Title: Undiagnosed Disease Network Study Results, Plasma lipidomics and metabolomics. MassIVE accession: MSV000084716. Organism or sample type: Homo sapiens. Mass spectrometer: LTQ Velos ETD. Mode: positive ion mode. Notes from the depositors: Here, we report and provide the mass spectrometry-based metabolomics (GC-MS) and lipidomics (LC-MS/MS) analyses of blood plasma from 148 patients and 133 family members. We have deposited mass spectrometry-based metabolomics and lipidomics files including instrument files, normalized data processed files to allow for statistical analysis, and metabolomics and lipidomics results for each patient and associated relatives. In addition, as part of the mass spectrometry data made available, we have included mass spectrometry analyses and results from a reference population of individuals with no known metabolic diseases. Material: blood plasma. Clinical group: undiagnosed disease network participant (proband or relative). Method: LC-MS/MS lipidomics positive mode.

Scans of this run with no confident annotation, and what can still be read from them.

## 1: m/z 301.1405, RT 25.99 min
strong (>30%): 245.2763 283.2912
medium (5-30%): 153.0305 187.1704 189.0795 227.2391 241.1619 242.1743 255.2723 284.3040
Ion formula probably C16H22NaO4+. This scan alone may not settle the call. Much of the strong signal is not assigned to this ion.

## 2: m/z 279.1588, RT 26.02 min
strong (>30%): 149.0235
C16H23O4+; most likely C16H22O4 as [M+H]+. No structure assigned. This scan alone may not settle the call.
Chance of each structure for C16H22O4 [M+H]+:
Diisobutyl phthalate, CC(C)COC(=O)c1ccccc1C(=O)OCC(C)C (27%)
Dibutyl phthalate, CCCCOC(=O)c1ccccc1C(=O)OCCCC (6%)
Octyl hydrogen phthalate, CCCCCCCCOC(=O)c1ccccc1C(=O)O (6%)
other (61%)
Peaks:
149.0235 C8H5O3+ (loss of C8H18O)

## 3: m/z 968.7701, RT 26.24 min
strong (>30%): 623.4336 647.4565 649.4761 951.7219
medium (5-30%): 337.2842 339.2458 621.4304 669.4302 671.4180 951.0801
Ion formula probably C63H102NO6+.

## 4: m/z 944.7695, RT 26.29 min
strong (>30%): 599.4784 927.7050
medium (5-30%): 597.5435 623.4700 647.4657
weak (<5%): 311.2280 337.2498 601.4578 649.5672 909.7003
Ion formula probably C61H102NO6+. This scan alone may not settle the call.

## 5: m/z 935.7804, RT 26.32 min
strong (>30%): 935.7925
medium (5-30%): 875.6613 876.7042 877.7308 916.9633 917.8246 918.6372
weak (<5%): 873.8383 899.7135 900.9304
Ion formula probably C59H103N2O6+. Another ion of the same compound would help confirm this.

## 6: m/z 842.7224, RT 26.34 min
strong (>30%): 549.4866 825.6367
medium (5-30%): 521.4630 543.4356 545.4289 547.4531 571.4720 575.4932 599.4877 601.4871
Ion formula probably C53H96NO6+.

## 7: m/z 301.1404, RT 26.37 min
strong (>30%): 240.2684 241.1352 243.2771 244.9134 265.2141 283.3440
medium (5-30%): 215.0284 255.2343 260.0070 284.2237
Ion formula probably C16H22NaO4+. This scan alone may not settle the call. Much of the strong signal is not assigned to this ion.

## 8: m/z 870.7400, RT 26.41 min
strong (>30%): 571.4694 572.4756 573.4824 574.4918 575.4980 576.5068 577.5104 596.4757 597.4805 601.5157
Formula: undetermined. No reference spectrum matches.

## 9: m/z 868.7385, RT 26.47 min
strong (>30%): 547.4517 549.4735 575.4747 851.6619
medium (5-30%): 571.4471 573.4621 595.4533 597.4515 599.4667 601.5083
Ion formula probably C55H98NO6+. Much of the strong signal is not assigned to this ion.

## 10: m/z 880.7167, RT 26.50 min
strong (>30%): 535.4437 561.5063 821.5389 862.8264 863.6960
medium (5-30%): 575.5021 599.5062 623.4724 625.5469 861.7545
Ion formula probably C52H99NO7P+. This scan alone may not settle the call.

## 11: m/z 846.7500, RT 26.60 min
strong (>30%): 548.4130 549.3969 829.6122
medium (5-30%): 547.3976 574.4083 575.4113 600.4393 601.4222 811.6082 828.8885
Ion formula probably C53H98NO6+. What was isolated is the M+2 isotope of that ion.

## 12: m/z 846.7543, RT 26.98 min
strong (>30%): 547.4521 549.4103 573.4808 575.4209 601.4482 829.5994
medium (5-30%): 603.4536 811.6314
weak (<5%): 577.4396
Ion formula probably C53H100NO6+. Much of the strong signal is not assigned to this ion.

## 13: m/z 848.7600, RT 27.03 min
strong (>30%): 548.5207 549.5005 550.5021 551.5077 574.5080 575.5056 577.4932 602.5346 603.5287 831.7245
Ion formula probably C53H100NO6+. What was isolated is the M+2 isotope of that ion.

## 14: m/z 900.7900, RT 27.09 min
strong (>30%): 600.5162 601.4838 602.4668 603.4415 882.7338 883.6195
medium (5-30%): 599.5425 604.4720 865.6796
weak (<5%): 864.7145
Ion formula probably C57H104NO6+. What was isolated is the M+2 isotope of that ion.

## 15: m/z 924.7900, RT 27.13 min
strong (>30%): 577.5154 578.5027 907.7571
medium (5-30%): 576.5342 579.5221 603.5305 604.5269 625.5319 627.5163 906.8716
Ion formula C59H104NO6+; adduct and structure open. What was isolated is the M+2 isotope of that ion.

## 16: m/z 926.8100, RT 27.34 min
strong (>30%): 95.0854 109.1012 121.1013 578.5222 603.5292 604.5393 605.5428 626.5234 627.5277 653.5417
Ion formula C59H106NO6+; adduct and structure open. What was isolated is the M+2 isotope of that ion.

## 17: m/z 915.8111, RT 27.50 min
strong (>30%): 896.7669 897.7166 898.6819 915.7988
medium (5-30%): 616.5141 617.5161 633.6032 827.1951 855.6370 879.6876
Ion formula probably C57H107N2O6+. Another ion of the same compound would help confirm this.

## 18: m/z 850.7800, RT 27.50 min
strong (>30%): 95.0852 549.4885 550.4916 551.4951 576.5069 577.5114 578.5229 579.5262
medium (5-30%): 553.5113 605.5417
Ion formula probably C53H102NO6+. What was isolated is the M+2 isotope of that ion.

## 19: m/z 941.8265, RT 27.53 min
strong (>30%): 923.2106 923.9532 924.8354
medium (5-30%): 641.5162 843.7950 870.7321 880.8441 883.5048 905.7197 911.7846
Ion formula probably C59H109N2O6+. Another ion of the same compound would help confirm this.

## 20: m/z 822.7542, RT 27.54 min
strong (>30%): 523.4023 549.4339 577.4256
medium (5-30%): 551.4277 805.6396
Ion formula probably C51H100NO6+. Much of the strong signal is not assigned to this ion.

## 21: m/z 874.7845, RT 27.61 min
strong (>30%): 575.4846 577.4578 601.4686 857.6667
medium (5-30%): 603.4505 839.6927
Ion formula C55H104NO6+; adduct and structure open. This scan alone may not settle the call. Much of the strong signal is not assigned to this ion.

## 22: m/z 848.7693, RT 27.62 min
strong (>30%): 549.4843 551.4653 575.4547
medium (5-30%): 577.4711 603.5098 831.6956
Ion formula probably C53H102NO6+.

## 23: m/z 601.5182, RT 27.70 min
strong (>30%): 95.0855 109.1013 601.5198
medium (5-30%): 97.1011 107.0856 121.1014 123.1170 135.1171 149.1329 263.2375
Ion formula probably C39H69O4+.
Peaks:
95.0855 C7H11+
97.1011 C7H13+
107.0856 C8H11+
109.1013 C8H13+
121.1014 C9H13+
123.1170 C9H15+
135.1171 C10H15+
149.1329 C11H17+
263.2375 C18H31O+
601.5198 C39H69O4+ precursor

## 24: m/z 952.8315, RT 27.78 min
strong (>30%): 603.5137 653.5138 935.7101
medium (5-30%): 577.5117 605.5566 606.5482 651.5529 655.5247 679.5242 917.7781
Ion formula probably C61H110NO6+. Much of the strong signal is not assigned to this ion.

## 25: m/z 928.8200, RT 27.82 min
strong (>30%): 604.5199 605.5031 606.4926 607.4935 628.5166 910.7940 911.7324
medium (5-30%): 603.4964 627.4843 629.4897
Ion formula probably C59H108NO6+. What was isolated is the M+2 isotope of that ion.

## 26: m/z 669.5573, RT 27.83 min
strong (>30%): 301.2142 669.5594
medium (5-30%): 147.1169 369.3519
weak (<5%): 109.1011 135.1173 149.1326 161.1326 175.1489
Tentatively the lipid CE 18:3 (C45H74O2, [M+Na]+).
Peaks:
147.1169 C11H15+
161.1326 C12H17+
301.2142 C18H30NaO2+
369.3519 C27H45+
669.5594 C45H74NaO2+ precursor

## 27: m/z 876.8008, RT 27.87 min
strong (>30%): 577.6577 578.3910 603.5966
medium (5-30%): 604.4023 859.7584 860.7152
Ion formula probably C55H106NO6+.

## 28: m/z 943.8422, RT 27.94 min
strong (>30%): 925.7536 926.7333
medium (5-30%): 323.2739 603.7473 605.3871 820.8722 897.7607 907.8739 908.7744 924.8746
Ion formula probably C59H111N2O6+. Another ion of the same compound would help confirm this. Much of the strong signal is not assigned to this ion.

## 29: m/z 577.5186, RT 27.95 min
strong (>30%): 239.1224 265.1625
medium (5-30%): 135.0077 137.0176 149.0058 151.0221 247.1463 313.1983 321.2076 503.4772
Ion formula C37H69O4+; adduct and structure open. This scan alone may not settle the call. Much of the strong signal is not assigned to this ion.

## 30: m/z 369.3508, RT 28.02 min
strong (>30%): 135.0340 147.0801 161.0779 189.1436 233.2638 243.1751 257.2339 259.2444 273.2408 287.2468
Ion formula C27H45+; adduct and structure open. This scan alone may not settle the call. Much of the strong signal is not assigned to this ion.
